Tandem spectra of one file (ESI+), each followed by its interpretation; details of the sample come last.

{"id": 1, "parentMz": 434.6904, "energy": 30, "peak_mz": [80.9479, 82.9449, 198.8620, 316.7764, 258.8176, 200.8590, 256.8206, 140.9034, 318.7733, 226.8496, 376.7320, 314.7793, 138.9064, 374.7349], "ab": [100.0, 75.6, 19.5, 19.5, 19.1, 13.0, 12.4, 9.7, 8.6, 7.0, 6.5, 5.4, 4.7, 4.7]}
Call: Likely inorganic or metal-containing ion. (p = 0.80).

{"id": 2, "parentMz": 144.0854, "energy": 30, "peak_mz": [98.0965, 126.0741], "ab": [100.0, 4.2], "label": ["C6H12N+", ""]}
Call: Tentative composition C7H14NS+. (p = 0.62).

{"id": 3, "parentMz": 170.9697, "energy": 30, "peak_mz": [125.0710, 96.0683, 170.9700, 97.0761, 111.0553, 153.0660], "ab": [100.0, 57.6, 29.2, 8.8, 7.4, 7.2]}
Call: No formula scored well. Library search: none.

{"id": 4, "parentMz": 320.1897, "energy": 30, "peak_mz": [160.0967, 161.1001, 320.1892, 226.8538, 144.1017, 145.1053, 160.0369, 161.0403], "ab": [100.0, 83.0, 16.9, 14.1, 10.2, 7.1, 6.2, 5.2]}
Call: Fragments with one fitting formula: 160.0967 C7H14NO3+, 144.1017 C7H14NO2+. No formula scored well. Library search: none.

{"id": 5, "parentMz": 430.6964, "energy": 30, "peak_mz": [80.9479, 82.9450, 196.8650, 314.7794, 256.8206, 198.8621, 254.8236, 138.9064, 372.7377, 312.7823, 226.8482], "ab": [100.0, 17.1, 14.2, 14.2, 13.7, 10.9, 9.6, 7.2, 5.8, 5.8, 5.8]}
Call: Likely inorganic or metal-containing ion. (p = 0.80).

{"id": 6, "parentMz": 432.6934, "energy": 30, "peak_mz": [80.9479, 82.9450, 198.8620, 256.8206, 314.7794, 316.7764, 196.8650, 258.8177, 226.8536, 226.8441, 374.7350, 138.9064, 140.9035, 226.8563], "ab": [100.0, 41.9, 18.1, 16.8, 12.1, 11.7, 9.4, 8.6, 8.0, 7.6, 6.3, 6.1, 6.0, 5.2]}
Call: Likely inorganic or metal-containing ion. (p = 0.80).

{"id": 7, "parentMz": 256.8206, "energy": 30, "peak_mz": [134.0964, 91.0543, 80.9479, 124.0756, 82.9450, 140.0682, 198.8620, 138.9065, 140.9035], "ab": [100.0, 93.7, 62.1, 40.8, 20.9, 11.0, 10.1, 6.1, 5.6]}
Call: No formula scored well. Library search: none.

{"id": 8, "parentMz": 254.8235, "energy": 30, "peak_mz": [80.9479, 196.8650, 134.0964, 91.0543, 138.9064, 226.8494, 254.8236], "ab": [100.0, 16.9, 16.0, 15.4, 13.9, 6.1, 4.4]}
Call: Likely salt cluster ion: Cl4Na5+. (p = 0.97).

{"id": 9, "parentMz": 219.1699, "energy": 30, "peak_mz": [144.1019, 219.1708], "ab": [100.0, 6.8], "label": ["C7H14NO2+", "precursor"]}
Call: Tentative composition C10H23N2O3+. (p = 0.62).

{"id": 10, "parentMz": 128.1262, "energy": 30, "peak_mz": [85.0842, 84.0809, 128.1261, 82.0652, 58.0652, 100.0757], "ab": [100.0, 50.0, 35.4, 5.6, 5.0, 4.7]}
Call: The ion is C7H15N2+. The selected precursor is its M+1 isotope peak.

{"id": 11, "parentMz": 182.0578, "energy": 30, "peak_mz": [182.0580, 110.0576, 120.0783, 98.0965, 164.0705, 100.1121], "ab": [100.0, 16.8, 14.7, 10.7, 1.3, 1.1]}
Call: Fragments with one fitting formula: 98.0965 C6H12N+. No formula scored well. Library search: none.

{"id": 12, "parentMz": 364.1027, "energy": 30, "peak_mz": [188.0707, 226.8531, 364.1030, 226.8558, 226.8398, 146.0601, 226.8375], "ab": [100.0, 27.2, 26.5, 19.9, 11.1, 6.6, 4.3], "label": ["C11H10NO2+", "", "precursor", "", "", "C9H8NO+", ""]}
Call: Tentative composition C17H18NO8+. (p = 0.51).

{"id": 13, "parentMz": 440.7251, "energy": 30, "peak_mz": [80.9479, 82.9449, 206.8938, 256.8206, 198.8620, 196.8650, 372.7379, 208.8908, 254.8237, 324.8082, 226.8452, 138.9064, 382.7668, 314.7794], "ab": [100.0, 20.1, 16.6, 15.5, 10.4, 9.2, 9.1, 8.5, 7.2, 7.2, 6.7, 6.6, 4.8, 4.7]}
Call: Likely inorganic or metal-containing ion. (p = 0.80).

{"id": 14, "parentMz": 175.0714, "energy": 30, "peak_mz": [175.0714, 114.0662, 148.1121, 61.0397, 89.0346, 97.0285, 70.0652, 114.0551, 69.0336, 46.0287, 158.0968, 116.0706, 115.0865, 94.0652], "ab": [100.0, 12.9, 12.4, 11.2, 8.9, 8.9, 8.5, 6.2, 6.2, 6.1, 5.6, 4.7, 3.7, 3.7], "label": ["precursor", "", "", "", "C2H5N2O2+", "C5H5O2+", "C4H8N+", "C5H8NO2+", "C4H5O+", "CH4NO+", "", "C5H10NO2+", "", ""]}
Call: Tentative composition C6H11N2O4+. The call may need more than this one scan. (p = 0.81).
Candidates, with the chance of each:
  0.13 [(3R,4S,5R)-3,4-dihydroxy-5-(hydroxymethyl)oxolan-2-yl]urea, NC(=O)NC1OC(CO)C(O)C1O as [M+H-H2O]+
  0.12 NC1=NC2OC(CO)C(O)C2O1 as [M+H]+
  0.05 NC1=NC2OCC(O)(CO)C2O1 as [M+H]+
  0.03 NC1=NC2OCC(O)C(O)C2O1 as [M+H]+
  0.67 none of these

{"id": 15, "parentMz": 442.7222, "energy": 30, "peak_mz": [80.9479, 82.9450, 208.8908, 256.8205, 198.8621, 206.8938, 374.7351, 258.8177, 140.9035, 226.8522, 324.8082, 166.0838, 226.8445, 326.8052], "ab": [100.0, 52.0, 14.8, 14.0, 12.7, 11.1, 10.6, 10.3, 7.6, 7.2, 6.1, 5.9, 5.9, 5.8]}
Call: Likely inorganic or metal-containing ion. (p = 0.80).

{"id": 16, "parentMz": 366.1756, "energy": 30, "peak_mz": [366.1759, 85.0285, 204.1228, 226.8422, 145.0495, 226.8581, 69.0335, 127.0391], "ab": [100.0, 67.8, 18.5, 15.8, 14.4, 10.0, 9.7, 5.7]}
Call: Precursor loses C6H10O5 to 204.1228. Formula candidates: C15H28NO9+ 0.77. Under C15H28NO9+: fragment formulas: 204.1228 C9H18NO4+, 145.0495 C6H9O4+, 127.0391 C6H7O3+, 85.0285 C4H5O2+, 69.0335 C4H5O+. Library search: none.

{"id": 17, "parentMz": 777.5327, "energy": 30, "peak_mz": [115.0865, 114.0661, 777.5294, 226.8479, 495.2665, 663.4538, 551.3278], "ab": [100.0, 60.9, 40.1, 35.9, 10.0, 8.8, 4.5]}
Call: Fragments with one fitting formula: 115.0865 C5H11N2O+, 114.0661 C4H8N3O+. No formula scored well. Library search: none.

{"id": 18, "parentMz": 182.0787, "energy": 30, "peak_mz": [182.0786, 120.0783, 98.0964, 110.0576, 164.0703, 154.0863, 100.1120, 84.0808, 140.0454, 154.0725, 138.0890], "ab": [100.0, 12.1, 11.3, 7.4, 2.4, 0.9, 0.9, 0.9, 0.6, 0.5, 0.5], "label": ["precursor", "C6H11NNa+", "C6H12N+", "C4H9NNaO+", "", "", "", "C5H10N+", "", "", "C6H13NNaO+"]}
Call: Tentative composition C7H13NNaO3+. (p = 0.76).

{"id": 19, "parentMz": 129.0658, "energy": 30, "peak_mz": [83.0603, 129.0656], "ab": [100.0, 89.2], "label": ["C4H7N2+", "precursor"]}
Call: C5H9N2O2+; most likely C5H8N2O2 as [M+H]+. No structure assigned. A better scan would help confirm this. (p = 0.84).

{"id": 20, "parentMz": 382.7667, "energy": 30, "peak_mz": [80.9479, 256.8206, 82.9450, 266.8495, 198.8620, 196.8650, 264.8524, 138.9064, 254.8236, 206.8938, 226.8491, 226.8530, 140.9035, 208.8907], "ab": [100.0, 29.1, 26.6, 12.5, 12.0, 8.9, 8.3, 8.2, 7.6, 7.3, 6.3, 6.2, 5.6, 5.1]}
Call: Likely inorganic or metal-containing ion. (p = 0.80).

{"id": 21, "parentMz": 287.1000, "energy": 30, "peak_mz": [287.1001, 144.1019, 170.9698, 270.0738, 123.0528, 226.8428, 226.8493, 151.0477, 169.0583, 226.8586, 152.0317, 159.0415, 242.0788], "ab": [100.0, 8.1, 6.1, 5.4, 5.2, 3.2, 2.8, 2.6, 2.3, 1.7, 1.3, 0.8, 0.8], "label": ["precursor", "C7H14NO2+", "", "C13H13NNaO4+", "C4H8N2NaO+", "", "", "C5H8N2NaO2+", "C5H10N2NaO3+", "", "C5H7NNaO3+", "C8H8NaO2+", "C12H13NNaO3+"]}
Call: Tentatively Phenylacetylglutamine, NC(=O)CCC(NC(=O)Cc1ccccc1)C(=O)O or a related isomer (C13H16N2O4, [M+Na]+). (p = 0.69).
Candidates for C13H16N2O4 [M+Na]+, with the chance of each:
  0.14 Phenylacetylglutamine, NC(=O)CCC(NC(=O)Cc1ccccc1)C(=O)O
  0.04 5-amino-2-[(4-methylbenzoyl)amino]-5-oxopentanoic acid, Cc1ccc(C(=O)NC(CCC(N)=O)C(=O)O)cc1 (in silico)
  0.04 5-amino-2-[(3-methylbenzoyl)amino]-5-oxopentanoic acid, Cc1cccc(C(=O)NC(CCC(N)=O)C(=O)O)c1
  0.78 none of these

{"id": 22, "parentMz": 257.1646, "energy": 30, "peak_mz": [134.0964, 91.0543, 257.1645, 124.0756, 80.9479, 226.8491], "ab": [100.0, 93.0, 66.6, 37.6, 8.7, 4.1], "label": ["C9H12N+", "C7H7+", "precursor", "C7H10NO+", "", ""]}
Call: C16H21N2O+; most likely C16H20N2O as [M+H]+. No structure assigned. (p = 0.85).

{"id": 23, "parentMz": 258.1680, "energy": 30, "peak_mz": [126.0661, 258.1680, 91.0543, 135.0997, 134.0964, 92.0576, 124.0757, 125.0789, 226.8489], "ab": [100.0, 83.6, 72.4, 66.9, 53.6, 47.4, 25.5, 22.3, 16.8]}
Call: The ion is C16H21N2O+. The selected precursor is its M+1 isotope peak.

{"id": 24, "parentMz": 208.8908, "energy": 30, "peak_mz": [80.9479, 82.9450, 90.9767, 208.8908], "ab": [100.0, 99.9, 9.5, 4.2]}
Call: Likely inorganic or metal-containing ion. (p = 0.80).

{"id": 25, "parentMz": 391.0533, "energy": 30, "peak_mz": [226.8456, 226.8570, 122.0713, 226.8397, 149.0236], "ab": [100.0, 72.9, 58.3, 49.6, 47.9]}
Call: Likely inorganic or metal-containing ion. (p = 0.65).

{"id": 26, "parentMz": 142.0862, "energy": 30, "peak_mz": [142.0862, 96.0808, 96.0638, 68.0495, 95.0604, 70.0652, 114.0662, 96.0579, 97.0761], "ab": [100.0, 27.6, 11.3, 8.7, 2.6, 2.6, 1.7, 1.6, 1.6], "label": ["precursor", "C6H10N+", "", "C4H6N+", "", "C4H8N+", "", "", ""]}
Call: C7H12NO2+; most likely C7H11NO2 as [M+H]+. No structure assigned. (p = 0.80).

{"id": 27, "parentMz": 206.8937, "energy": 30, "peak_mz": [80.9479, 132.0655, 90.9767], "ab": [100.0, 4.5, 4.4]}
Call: Likely salt cluster ion: CHO2Cl2Na4+. (p = 0.97).

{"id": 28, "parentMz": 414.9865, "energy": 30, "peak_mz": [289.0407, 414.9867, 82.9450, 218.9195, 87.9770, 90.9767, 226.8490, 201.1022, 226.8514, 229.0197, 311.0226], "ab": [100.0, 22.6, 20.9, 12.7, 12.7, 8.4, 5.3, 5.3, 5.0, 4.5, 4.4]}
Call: Likely inorganic or metal-containing ion. (p = 0.80).

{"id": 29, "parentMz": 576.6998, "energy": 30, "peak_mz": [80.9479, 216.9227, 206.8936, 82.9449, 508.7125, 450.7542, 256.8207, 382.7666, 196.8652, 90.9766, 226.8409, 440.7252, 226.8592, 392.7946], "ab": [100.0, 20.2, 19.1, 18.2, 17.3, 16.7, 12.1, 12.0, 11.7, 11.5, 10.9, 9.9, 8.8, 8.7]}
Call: Likely inorganic or metal-containing ion. (p = 0.80).
